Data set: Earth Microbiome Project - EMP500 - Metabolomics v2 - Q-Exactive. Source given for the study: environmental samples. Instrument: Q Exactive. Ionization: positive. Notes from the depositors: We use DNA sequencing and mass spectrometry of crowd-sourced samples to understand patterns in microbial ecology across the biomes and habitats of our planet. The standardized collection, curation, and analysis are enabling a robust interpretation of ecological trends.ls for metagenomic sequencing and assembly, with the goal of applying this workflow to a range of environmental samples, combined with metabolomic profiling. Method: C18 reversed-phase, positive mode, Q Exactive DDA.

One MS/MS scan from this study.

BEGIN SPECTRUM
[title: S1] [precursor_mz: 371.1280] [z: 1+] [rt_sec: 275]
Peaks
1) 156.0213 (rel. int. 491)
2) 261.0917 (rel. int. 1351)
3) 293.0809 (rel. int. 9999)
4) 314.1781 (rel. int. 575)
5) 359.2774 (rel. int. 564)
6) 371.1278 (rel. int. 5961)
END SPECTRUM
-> Neutral losses: C6H6 to 293.0809. Candidate ion formulas, none certain: C24H19O4+, score 0.53; C21H20FO5+, score 0.20. Top candidate: [M+H]+ of C24H18O4. If C24H19O4+: main product ions: 293.0809 C18H13O4+, 261.0917 C18H13O2+.
